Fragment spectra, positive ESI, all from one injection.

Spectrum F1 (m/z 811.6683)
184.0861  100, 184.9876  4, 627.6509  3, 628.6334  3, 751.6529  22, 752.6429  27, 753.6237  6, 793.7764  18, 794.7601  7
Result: Ion C47H92N2O6P+, likely [M+H]+ of C47H91N2O6P; structure open. This scan alone may not settle the call. Estimated probability 0.71. RT = 1326 s.
Assigned peaks: 751.6529: C45H88N2O4P+

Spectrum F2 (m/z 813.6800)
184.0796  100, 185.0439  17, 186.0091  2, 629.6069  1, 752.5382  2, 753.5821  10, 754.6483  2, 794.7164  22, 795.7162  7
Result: Best ion formula, uncertain: C47H92N2O6P+. The selected precursor is its M+2 isotope peak. RT = 1327 s

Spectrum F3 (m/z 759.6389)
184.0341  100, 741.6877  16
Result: Composition C43H88N2O6P+; not identified further. This scan alone may not settle the call. Much of the strong signal is not assigned to this ion. RT = 1334 s

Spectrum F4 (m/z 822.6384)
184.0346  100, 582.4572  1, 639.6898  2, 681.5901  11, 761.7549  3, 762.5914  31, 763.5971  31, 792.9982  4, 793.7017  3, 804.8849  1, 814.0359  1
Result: Best ion formula, uncertain: C48H89NO7P+. This scan alone may not settle the call. Much of the strong signal is not assigned to this ion. RT = 1337 s

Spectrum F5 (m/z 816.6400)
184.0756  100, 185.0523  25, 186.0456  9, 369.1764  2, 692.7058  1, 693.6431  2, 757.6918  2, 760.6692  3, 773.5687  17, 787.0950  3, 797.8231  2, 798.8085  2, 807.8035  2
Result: Tentatively the lipid PC 38:2 (C46H88NO8P, [M+H]+). The selected precursor is its M+2 isotope peak. Estimated probability 0.60. RT = 1342 s

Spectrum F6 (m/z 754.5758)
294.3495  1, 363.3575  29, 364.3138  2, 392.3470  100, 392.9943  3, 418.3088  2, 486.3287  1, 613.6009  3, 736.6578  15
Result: Composition C43H81NO7P+; not identified further. Class: Glycerophospholipids. This scan alone may not settle the call. Estimated probability 0.96. RT = 1344 s

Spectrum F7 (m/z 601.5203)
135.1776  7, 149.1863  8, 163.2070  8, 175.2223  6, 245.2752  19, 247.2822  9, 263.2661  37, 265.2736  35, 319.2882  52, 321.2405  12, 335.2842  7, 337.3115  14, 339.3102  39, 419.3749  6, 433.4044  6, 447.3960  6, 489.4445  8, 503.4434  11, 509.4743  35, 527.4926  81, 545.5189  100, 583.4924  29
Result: Best ion formula, uncertain: C39H69O4+. This scan alone may not settle the call. RT = 1347 s

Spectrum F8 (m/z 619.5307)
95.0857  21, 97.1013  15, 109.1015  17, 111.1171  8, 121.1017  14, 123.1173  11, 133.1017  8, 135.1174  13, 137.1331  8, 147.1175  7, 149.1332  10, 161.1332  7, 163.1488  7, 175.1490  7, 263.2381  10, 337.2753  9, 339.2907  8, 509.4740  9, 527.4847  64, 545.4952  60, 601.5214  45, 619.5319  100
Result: Ion C39H71O5+, likely [M+H]+ of C39H70O5; structure open. Estimated probability 0.85. RT = 1349 s.
Assigned peaks: 95.0857: C7H11+ | 97.1013: C7H13+ | 109.1015: C8H13+ | 111.1171: C8H15+ | 121.1017: C9H13+ | 123.1173: C9H15+ | 133.1017: C10H13+ | 135.1174: C10H15+ | 137.1331: C10H17+ | 147.1175: C11H15+ | 149.1332: C11H17+ | 161.1332: C12H17+ | 163.1488: C12H19+ | 175.1490: C13H19+ | 263.2381: C18H31O+ | 337.2753: C21H37O3+ | 339.2907: C21H39O3+ | 509.4740: C36H61O+ | 527.4847: C36H63O2+ | 545.4952: C36H65O3+ | 601.5214: C39H69O4+ | 619.5319: C39H71O5+ precursor

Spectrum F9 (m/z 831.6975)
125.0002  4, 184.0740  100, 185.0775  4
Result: Ion C47H96N2O7P+, likely [M+H]+ of C47H95N2O7P; structure open. Estimated probability 0.85. RT = 1350 s.
Assigned peaks: 125.0002: C2H6O4P+ | 184.0740: C5H15NO4P+

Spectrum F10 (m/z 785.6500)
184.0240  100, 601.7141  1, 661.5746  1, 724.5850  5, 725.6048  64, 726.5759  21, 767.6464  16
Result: Best ion formula, uncertain: C45H90N2O6P+. RT = 1352 s

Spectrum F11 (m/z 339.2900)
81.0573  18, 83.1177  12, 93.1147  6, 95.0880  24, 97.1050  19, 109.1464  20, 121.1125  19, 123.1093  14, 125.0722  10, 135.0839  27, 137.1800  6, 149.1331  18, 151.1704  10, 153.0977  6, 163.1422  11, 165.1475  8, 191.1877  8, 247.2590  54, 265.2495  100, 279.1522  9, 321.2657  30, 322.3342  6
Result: Best ion formula, uncertain: C21H39O3+. This scan alone may not settle the call. RT = 1352 s

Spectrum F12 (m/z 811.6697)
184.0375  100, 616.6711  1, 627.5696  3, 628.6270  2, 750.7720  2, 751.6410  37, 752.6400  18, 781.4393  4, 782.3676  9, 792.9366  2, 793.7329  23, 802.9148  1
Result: Likely the lipid SM 42:3;O2 (C47H91N2O6P, [M+H]+). This scan alone may not settle the call. Estimated probability 0.75. RT = 1354 s.
Assigned peaks: 184.0375: C4H11NO5P+ | 751.6410: C46H88O5P+

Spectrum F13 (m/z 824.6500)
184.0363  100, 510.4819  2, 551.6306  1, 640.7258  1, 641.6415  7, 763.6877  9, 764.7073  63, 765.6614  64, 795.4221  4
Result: Best ion formula, uncertain: C48H91NO7P+. This scan alone may not settle the call. RT = 1357 s

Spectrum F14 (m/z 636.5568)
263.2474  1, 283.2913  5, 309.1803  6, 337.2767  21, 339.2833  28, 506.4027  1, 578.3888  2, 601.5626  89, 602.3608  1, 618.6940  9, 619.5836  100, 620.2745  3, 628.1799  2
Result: Best ion formula, uncertain: C39H74NO5+. This scan alone may not settle the call. Much of the strong signal is not assigned to this ion. RT = 1357 s

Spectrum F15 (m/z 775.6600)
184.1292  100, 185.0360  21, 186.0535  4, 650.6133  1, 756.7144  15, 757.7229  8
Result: Best ion formula, uncertain: C44H90N2O6P+. The selected precursor is its M+2 isotope peak. RT = 1359 s

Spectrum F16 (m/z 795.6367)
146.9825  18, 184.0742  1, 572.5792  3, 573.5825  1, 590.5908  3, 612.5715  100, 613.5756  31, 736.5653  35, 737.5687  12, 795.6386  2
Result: Ion C44H89N2NaO6P+, likely [M+Na]+ of C44H89N2O6P; structure open. Class: Sphingolipids. Estimated probability 0.78. RT = 1359 s.
Assigned peaks: 146.9825: C2H5NaO4P+ | 736.5653: C41H80NNaO6P+ | 795.6386: C44H89N2NaO6P+ precursor

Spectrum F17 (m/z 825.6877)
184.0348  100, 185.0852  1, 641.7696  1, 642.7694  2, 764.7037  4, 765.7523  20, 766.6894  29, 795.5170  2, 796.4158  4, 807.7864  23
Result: Best ion formula, uncertain: C48H94N2O6P+. This scan alone may not settle the call. RT = 1367 s

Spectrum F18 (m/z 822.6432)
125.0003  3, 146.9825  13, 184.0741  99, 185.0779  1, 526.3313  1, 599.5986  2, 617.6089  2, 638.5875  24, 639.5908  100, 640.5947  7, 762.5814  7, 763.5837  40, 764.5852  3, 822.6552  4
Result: Tentatively the lipid PC O-40:5 (C48H88NO7P, [M+H]+). Estimated probability 0.55. RT = 1367 s.
Assigned peaks: 184.0741: C5H15NO4P+ | 638.5875: C43H76NO2+ | 762.5814: C45H81NO6P+

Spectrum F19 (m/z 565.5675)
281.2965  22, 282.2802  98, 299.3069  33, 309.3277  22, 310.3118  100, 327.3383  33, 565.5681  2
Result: Likely N-[2-(hexadecanoylamino)ethyl]octadecanamide, CCCCCCCCCCCCCCCCCC(=O)NCCNC(=O)CCCCCCCCCCCCCCC or a close isomer (C36H72N2O2, [M+H]+). Class: Fatty Acyls. Estimated probability 0.73. RT = 1369 s.
Chance of each structure for C36H72N2O2 [M+H]+: N-[2-(hexadecanoylamino)ethyl]octadecanamide, CCCCCCCCCCCCCCCCCC(=O)NCCNC(=O)CCCCCCCCCCCCCCC: 73% | other: 27%
Assigned peaks: 281.2965: C18H37N2+ | 282.2802: C18H36NO+ | 299.3069: C18H39N2O+ | 309.3277: C20H41N2+ | 310.3118: C20H40NO+ | 327.3383: C20H43N2O+ | 565.5681: C36H73N2O2+ precursor

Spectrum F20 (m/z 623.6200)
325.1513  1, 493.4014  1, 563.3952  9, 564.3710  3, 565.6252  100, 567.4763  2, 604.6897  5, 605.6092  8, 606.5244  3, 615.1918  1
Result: Likely inorganic or metal-containing ion. This scan alone may not settle the call. Estimated probability 0.78. RT = 1370 s

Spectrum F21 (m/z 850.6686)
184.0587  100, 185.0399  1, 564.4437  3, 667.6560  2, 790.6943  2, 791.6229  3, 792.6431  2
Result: Best ion formula, uncertain: C50H93NO7P+. This scan alone may not settle the call. RT = 1371 s

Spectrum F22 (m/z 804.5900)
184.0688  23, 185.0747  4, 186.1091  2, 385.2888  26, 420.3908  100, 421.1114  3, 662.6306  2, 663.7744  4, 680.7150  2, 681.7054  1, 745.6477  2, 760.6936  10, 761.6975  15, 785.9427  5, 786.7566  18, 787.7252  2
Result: Composition C47H83NO7P+; not identified further. Class: Glycerophospholipids. This scan alone may not settle the call. Estimated probability 0.96. RT = 1372 s

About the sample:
Mass spectrometer: LTQ Velos ETD
Run type: pooled QC
Method: LC-MS/MS lipidomics, positive mode
Data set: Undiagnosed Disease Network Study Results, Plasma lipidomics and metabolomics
